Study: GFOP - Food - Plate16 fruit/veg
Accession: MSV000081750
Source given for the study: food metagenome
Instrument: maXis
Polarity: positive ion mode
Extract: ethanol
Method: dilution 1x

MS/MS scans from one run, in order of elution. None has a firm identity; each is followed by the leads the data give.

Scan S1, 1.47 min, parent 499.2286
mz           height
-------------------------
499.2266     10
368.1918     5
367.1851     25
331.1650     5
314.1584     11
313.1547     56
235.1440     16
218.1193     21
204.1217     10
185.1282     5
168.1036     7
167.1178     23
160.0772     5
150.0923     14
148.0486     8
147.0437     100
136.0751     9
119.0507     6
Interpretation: Precursor loses C5H8O4 to 367.1851. Low-mass fragments fit 167.1178 C9H15N2O+.

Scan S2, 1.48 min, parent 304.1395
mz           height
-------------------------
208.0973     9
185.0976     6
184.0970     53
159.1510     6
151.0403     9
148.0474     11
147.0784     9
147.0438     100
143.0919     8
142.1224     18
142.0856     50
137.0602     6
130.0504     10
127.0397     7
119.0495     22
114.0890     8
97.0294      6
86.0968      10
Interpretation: Tentative composition C13H22NO7+.
Peak assignments: 86.0968: C5H12N+; 119.0495: C8H7O+; 127.0397: C6H7O3+; 130.0504: C5H8NO3+; 137.0602: C8H9O2+; 142.0856: C7H12NO2+; 142.1224: C8H16NO+; 147.0438: C9H7O2+; 184.0970: C9H14NO3+; 208.0973: C11H14NO3+ loss of C2H8O4

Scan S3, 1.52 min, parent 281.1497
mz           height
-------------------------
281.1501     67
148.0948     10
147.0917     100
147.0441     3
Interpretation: Tentative composition C14H21N2O4+.
Ranked candidates for C14H20N2O4 [M+H]+: Cc1cc2ncn(CC(O)C(O)C(O)CO)c2cc1C (in silico): 0.19; not listed: 0.81
Peak assignments: 147.0917: C9H11N2+; 281.1501: precursor

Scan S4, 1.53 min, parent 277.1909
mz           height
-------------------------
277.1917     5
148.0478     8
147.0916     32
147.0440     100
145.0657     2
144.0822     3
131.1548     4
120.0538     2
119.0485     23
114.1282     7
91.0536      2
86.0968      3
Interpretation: Likely formula C16H24N2O2 ([M+H]+, ion C16H25N2O2+).
Ranked candidates for C16H24N2O2 [M+H]+: NCCCCCCCNC(=O)C=Cc1ccc(O)cc1 (in silico): 0.05; CN(C)CCCCCNC(=O)C=Cc1ccc(O)cc1 (in silico): 0.05; CCN(CC)CCCNC(=O)C=Cc1ccc(O)cc1: 0.05; not listed: 0.85
Peak assignments: 114.1282: C7H16N+; 119.0485: C8H7O+; 147.0440: C9H7O2+; 147.0916: C9H11N2+; 277.1917: precursor

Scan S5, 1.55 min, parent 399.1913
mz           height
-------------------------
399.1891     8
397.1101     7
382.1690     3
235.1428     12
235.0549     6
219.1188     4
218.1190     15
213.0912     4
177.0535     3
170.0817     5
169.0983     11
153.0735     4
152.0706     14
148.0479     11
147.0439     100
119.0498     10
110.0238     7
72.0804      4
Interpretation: Likely formula C22H26N2O5 ([M+H]+, ion C22H27N2O5+).
Ranked candidates for C22H26N2O5 [M+H]+: O=C(C=Cc1ccc(O)cc1)NCCCCNC(=O)CCc1ccc(O)c(O)c1 (in silico): 0.13; NCCCCN(C(=O)C=Cc1ccc(O)cc1)C(=O)CCc1ccc(O)c(O)c1 (in silico): 0.04; not listed: 0.83
Peak assignments: 110.0238: C5H4NO2+; 119.0498: C8H7O+; 147.0439: C9H7O2+; 152.0706: C8H10NO2+; 170.0817: C8H12NO3+; 213.0912: C14H13O2+; 399.1891: precursor

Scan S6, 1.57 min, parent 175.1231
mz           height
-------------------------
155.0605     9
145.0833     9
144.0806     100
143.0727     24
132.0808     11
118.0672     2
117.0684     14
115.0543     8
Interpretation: Likely N-Methyltryptamine, CNCCc1c[nH]c2ccccc12 (C11H14N2, [M+H]+). Likely class: Indoles and derivatives.
Ranked candidates for C11H14N2 [M+H]+: N-Methyltryptamine, CNCCc1c[nH]c2ccccc12: 0.80; not listed: 0.20
Peak assignments: 115.0543: C9H7+ loss of C2H8N2; 132.0808: C9H10N+ loss of C2H5N; 143.0727: C10H9N+•; 144.0806: C10H10N+ loss of CH5N

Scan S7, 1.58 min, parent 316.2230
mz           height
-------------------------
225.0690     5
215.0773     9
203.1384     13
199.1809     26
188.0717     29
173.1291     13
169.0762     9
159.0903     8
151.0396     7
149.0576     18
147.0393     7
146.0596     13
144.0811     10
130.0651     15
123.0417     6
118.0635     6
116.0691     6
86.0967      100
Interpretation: Tentative composition C15H30N3O4+. The call may need more than this one scan.
Peak assignments: 86.0967: C5H12N+; 130.0651: C9H8N+; 144.0811: C10H10N+; 146.0596: C9H8NO+; 147.0393: C4H7N2O4+; 149.0576: C7H7N3O+•; 151.0396: C8H7O3+; 169.0762: C11H9N2+; 173.1291: C8H17N2O2+; 199.1809: C11H23N2O+; 203.1384: C9H19N2O3+

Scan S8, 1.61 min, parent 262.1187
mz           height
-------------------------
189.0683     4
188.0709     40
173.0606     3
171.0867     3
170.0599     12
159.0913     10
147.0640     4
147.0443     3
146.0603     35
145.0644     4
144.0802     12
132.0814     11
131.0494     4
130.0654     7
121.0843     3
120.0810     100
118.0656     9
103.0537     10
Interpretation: Tentatively Glycyl-tryptophan, NCC(=O)NC(Cc1c[nH]c2ccccc12)C(=O)O or a related isomer (C13H15N3O3, [M+H]+).
Ranked candidates for C13H15N3O3 [M+H]+: Glycyl-tryptophan, NCC(=O)NC(Cc1c[nH]c2ccccc12)C(=O)O: 0.69; not listed: 0.31
Peak assignments: 103.0537: C8H7+; 118.0656: C8H8N+; 120.0810: C8H10N+; 130.0654: C9H8N+; 132.0814: C9H10N+; 144.0802: C10H10N+; 145.0644: C10H9O+; 146.0603: C9H8NO+; 159.0913: C10H11N2+; 170.0599: C11H8NO+ loss of C2H8N2O2; 188.0709: C11H10NO2+ loss of C2H6N2O
